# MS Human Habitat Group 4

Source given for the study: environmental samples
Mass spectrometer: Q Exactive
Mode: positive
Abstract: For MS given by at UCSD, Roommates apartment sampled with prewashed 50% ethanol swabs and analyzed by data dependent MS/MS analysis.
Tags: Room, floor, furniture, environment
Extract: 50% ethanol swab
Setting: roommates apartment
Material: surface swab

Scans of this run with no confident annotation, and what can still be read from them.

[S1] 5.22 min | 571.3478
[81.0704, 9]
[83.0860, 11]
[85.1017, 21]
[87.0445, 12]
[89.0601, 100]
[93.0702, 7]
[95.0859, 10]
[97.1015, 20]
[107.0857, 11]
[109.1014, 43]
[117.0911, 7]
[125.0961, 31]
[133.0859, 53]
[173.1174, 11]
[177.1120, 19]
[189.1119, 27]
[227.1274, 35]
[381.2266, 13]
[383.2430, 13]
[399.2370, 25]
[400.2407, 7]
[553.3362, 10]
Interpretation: Ion formula probably C30H51O10+.
Peak formulas, by exact mass: 553.3362 = C30H49O9+ loss of H2O | 399.2370 = C21H35O7+ | 383.2430 = C21H35O6+ | 381.2266 = C21H33O6+ | 227.1274 = C12H19O4+ | 189.1119 = C9H17O4+ | 177.1120 = C8H17O4+ | 173.1174 = C9H17O3+ | 133.0859 = C6H13O3+ | 117.0911 = C6H13O2+ | 109.1014 = C8H13+ | 107.0857 = C8H11+ | 97.1015 = C7H13+ | 95.0859 = C7H11+ | 93.0702 = C7H9+ | 89.0601 = C4H9O2+ | 87.0445 = C4H7O2+ | 85.1017 = C6H13+ | 83.0860 = C6H11+ | 81.0704 = C6H9+

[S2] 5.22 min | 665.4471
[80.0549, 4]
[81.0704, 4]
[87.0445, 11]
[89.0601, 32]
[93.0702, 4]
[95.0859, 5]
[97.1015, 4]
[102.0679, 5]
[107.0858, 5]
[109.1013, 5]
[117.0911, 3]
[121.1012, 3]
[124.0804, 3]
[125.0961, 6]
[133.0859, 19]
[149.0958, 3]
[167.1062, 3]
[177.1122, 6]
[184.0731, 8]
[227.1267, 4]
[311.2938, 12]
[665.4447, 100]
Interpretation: Ion formula probably C32H66NaO12+. This ion alone may not settle the call.
Peak formulas, by exact mass: 665.4447 = precursor | 311.2938 = C20H39O2+ | 227.1267 = C12H19O4+ | 184.0731 = C9H12O4+• | 177.1122 = C8H17O4+ | 167.1062 = C10H15O2+ | 149.0958 = C10H13O+ | 133.0859 = C6H13O3+ | 121.1012 = C9H13+ | 117.0911 = C6H13O2+ | 109.1013 = C8H13+ | 107.0858 = C8H11+ | 97.1015 = C7H13+ | 95.0859 = C7H11+ | 93.0702 = C7H9+ | 89.0601 = C4H9O2+ | 87.0445 = C4H7O2+ | 81.0704 = C6H9+

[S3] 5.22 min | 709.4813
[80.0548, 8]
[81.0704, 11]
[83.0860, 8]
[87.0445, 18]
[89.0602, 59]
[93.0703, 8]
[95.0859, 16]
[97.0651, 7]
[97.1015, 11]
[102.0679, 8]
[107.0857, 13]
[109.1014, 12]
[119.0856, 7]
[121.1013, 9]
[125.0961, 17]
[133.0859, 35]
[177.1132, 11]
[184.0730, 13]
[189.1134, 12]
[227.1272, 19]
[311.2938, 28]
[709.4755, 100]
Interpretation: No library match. Formula: undetermined. Small ions: 133.0859 C6H13O3+, 121.1013 C9H13+, 119.0856 C9H11+, 109.1014 C8H13+, 107.0857 C8H11+, 97.1015 C7H13+, 97.0651 C6H9O+, 95.0859 C7H11+, 93.0703 C7H9+, 89.0602 C4H9O2+, 87.0445 C4H7O2+, 83.0860 C6H11+, 81.0704 C6H9+. Commonly read as 133.0859 (polyethylene glycol unit), 89.0602 (polyethylene glycol unit), though other structures fit.

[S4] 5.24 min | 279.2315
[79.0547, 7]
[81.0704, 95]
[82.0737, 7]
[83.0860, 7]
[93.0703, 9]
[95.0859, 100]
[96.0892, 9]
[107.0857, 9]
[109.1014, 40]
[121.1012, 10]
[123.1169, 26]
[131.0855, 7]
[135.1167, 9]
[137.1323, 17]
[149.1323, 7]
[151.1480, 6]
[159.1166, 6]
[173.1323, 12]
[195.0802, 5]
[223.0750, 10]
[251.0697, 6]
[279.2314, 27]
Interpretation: Likely the lipid FA 18:3 (C18H30O2, [M+H]+).
Peak formulas, by exact mass: 279.2314 = precursor | 151.1480 = C11H19+ | 149.1323 = C11H17+ | 137.1323 = C10H17+ | 135.1167 = C10H15+ | 131.0855 = C10H11+ | 123.1169 = C9H15+ | 121.1012 = C9H13+ | 109.1014 = C8H13+ | 107.0857 = C8H11+ | 95.0859 = C7H11+ | 93.0703 = C7H9+ | 83.0860 = C6H11+ | 81.0704 = C6H9+ | 79.0547 = C6H7+

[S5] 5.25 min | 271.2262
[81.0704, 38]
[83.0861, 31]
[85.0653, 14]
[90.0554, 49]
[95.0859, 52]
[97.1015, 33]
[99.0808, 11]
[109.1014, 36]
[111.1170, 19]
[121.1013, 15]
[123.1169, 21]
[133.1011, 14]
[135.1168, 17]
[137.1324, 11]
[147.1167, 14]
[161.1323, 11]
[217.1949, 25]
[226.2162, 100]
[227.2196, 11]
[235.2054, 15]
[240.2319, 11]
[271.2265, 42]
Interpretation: Likely formula C16H30O3 ([M+H]+, ion C16H31O3+).
Peak formulas, by exact mass: 271.2265 = precursor | 235.2054 = C16H27O+ loss of 2 H2O | 217.1949 = C16H25+ loss of 3 H2O | 147.1167 = C11H15+ | 137.1324 = C10H17+ | 135.1168 = C10H15+ | 133.1011 = C10H13+ | 123.1169 = C9H15+ | 121.1013 = C9H13+ | 111.1170 = C8H15+ | 109.1014 = C8H13+ | 99.0808 = C6H11O+ | 97.1015 = C7H13+ | 95.0859 = C7H11+ | 85.0653 = C5H9O+ | 83.0861 = C6H11+ | 81.0704 = C6H9+

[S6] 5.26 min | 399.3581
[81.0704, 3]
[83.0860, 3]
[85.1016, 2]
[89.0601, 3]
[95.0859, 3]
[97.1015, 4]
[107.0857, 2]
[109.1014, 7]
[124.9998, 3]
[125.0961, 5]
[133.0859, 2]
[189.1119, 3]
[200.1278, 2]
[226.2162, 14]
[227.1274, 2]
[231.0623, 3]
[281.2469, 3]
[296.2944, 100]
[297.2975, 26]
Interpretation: [M+H]+ of C23H46N2O3; probably pendecamaine, CCCCCCCCCCCCCCCC(=O)NCCC[N+](C)(C)CC(=O)[O-] or a near isomer. Likely class: Carboxylic acids and derivatives.
Ranked candidates for C23H46N2O3 [M+H]+: pendecamaine, CCCCCCCCCCCCCCCC(=O)NCCC[N+](C)(C)CC(=O)[O-] 78% | something else 22%
Peak formulas, by exact mass: 296.2944 = C19H38NO+ | 226.2162 = C14H28NO+ | 109.1014 = C8H13+ | 97.1015 = C7H13+

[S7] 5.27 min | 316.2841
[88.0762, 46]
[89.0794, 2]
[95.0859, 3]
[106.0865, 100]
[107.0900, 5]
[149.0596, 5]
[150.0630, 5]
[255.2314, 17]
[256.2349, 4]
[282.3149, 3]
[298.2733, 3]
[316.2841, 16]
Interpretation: [M+H]+ of C18H37NO3; probably N,N-bis(2-hydroxyethyl)tetradecanamide, CCCCCCCCCCCCCC(=O)N(CCO)CCO or a near isomer. Likely class: Fatty Acyls.
Ranked candidates for C18H37NO3 [M+H]+: N,N-bis(2-hydroxyethyl)tetradecanamide, CCCCCCCCCCCCCC(=O)N(CCO)CCO 73% | something else 27%
Peak formulas, by exact mass: 316.2841 = precursor | 255.2314 = C16H31O2+ loss of C2H7NO | 106.0865 = C4H12NO2+ | 88.0762 = C4H10NO+

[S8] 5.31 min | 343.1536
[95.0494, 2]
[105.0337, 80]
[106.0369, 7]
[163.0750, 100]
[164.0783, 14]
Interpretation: [M+H]+ of C20H22O5; best candidate, uncertain: Di(propylene glycol) dibenzoate, CC(COCC(C)OC(=O)c1ccccc1)OC(=O)c1ccccc1. Likely class: Benzene and substituted derivatives.
Ranked candidates for C20H22O5 [M+H]+: Di(propylene glycol) dibenzoate, CC(COCC(C)OC(=O)c1ccccc1)OC(=O)c1ccccc1 61% | 2-(2-benzoyloxypropoxy)propyl benzoate, CC(COC(=O)c1ccccc1)OCC(C)OC(=O)c1ccccc1 11% | 3-(3-benzoyloxypropoxy)propyl benzoate, O=C(OCCCOCCCOC(=O)c1ccccc1)c1ccccc1 10% | 2-(1-benzoyloxypropan-2-yloxy)propyl benzoate, CC(COC(=O)c1ccccc1)OC(C)COC(=O)c1ccccc1 9% | something else 9%
Peak formulas, by exact mass: 163.0750 = C10H11O2+ | 105.0337 = C7H5O+

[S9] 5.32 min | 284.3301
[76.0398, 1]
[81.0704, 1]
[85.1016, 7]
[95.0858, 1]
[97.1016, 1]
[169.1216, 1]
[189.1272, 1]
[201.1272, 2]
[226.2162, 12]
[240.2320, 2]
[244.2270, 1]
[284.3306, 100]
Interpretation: Ion formula probably C19H42N+. This scan alone may not settle the call.

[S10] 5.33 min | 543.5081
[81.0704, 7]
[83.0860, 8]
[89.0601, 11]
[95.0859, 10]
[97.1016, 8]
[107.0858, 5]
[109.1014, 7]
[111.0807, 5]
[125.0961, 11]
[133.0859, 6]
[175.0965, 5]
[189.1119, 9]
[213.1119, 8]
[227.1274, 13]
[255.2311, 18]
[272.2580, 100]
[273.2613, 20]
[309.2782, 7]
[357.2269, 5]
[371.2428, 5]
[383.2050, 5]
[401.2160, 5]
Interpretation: Likely formula C16H33NO2 ([2M+H]+, ion C32H67N2O4+). This ion alone may not settle the call.
Peak formulas, by exact mass: 272.2580 = C16H34NO2+ | 255.2311 = C16H31O2+ | 227.1274 = C12H19O4+ | 213.1119 = C11H17O4+ | 189.1119 = C9H17O4+ | 175.0965 = C8H15O4+ | 111.0807 = C7H11O+ | 109.1014 = C8H13+ | 107.0858 = C8H11+ | 97.1016 = C7H13+ | 95.0859 = C7H11+ | 83.0860 = C6H11+ | 81.0704 = C6H9+

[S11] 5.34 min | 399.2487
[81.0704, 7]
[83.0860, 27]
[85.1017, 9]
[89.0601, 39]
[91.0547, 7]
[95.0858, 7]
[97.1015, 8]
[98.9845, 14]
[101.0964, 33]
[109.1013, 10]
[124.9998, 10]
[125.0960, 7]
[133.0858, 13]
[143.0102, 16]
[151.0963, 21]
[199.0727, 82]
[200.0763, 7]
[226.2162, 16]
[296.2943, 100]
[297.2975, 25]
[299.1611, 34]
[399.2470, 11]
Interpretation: Composition C18H40O7P+; not identified further. This scan alone may not settle the call.
Peak formulas, by exact mass: 399.2470 = precursor | 299.1611 = C12H28O6P+ | 199.0727 = C6H16O5P+ | 151.0963 = C6H15O4+ | 143.0102 = C2H8O5P+ | 133.0858 = C6H13O3+ | 124.9998 = C2H6O4P+ | 109.1013 = C8H13+ | 101.0964 = C6H13O+ | 98.9845 = H4O4P+ | 97.1015 = C7H13+ | 95.0858 = C7H11+ | 91.0547 = C7H7+ | 89.0601 = C4H9O2+ | 85.1017 = C6H13+ | 83.0860 = C6H11+ | 81.0704 = C6H9+

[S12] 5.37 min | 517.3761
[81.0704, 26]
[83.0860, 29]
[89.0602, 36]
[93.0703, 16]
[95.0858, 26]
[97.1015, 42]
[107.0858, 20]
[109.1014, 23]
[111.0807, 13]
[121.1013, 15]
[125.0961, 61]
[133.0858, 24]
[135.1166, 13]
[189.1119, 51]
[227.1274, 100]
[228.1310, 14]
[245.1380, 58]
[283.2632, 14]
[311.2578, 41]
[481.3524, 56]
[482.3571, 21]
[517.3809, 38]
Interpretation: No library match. Formula: undetermined. Small ions: 135.1166 C10H15+, 133.0858 C6H13O3+, 121.1013 C9H13+, 111.0807 C7H11O+, 109.1014 C8H13+, 107.0858 C8H11+, 97.1015 C7H13+, 95.0858 C7H11+, 93.0703 C7H9+, 89.0602 C4H9O2+, 83.0860 C6H11+, 81.0704 C6H9+. Commonly read as 133.0858 (polyethylene glycol unit), 89.0602 (polyethylene glycol unit), though other structures fit.

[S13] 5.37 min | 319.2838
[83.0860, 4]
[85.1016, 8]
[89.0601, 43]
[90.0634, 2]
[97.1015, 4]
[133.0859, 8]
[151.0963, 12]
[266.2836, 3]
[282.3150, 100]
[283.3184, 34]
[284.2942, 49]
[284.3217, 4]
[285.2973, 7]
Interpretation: Likely formula C18H38O4 ([M+H]+, ion C18H39O4+). Some main peaks are unassigned, so the spectrum may be mixed.

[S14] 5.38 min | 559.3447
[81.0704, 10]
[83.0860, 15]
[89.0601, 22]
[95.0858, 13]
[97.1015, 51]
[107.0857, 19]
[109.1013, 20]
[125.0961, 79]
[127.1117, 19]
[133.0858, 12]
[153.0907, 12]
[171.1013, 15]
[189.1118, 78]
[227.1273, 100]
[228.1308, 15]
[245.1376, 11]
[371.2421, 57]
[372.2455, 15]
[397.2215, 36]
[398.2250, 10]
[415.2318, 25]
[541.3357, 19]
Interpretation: Ion formula probably C29H51O10+.
Peak formulas, by exact mass: 541.3357 = C29H49O9+ loss of H2O | 415.2318 = C21H35O8+ | 397.2215 = C21H33O7+ | 371.2421 = C20H35O6+ | 245.1376 = C12H21O5+ | 227.1273 = C12H19O4+ | 189.1118 = C9H17O4+ | 171.1013 = C9H15O3+ | 153.0907 = C9H13O2+ | 133.0858 = C6H13O3+ | 127.1117 = C8H15O+ | 109.1013 = C8H13+ | 107.0857 = C8H11+ | 97.1015 = C7H13+ | 95.0858 = C7H11+ | 89.0601 = C4H9O2+ | 83.0860 = C6H11+ | 81.0704 = C6H9+

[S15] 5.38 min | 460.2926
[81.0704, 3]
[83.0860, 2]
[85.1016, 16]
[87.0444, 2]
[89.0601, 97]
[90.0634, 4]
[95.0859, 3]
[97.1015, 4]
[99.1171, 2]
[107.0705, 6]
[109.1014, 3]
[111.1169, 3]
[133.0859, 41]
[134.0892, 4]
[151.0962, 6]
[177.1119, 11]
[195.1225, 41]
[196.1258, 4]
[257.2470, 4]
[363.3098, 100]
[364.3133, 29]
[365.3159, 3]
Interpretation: [M+NH4]+ of C20H42O8S; a weak lead is CCCCCCCCCCCCOCCOCCOCCOCCOS(=O)(=O)O or something close to it. Likely class: Organic sulfuric acids and derivatives. This scan alone may not settle the call.
Ranked candidates for C20H42O8S [M+NH4]+: CCCCCCCCCCCCOCCOCCOCCOCCOS(=O)(=O)O 69% | something else 31%
Peak formulas, by exact mass: 363.3098 = C20H43O5+ loss of H3NO3S | 257.2470 = C16H33O2+ | 195.1225 = C8H19O5+ | 177.1119 = C8H17O4+ | 151.0962 = C6H15O4+ | 133.0859 = C6H13O3+ | 107.0705 = C4H11O3+ | 89.0601 = C4H9O2+ | 85.1016 = C6H13+
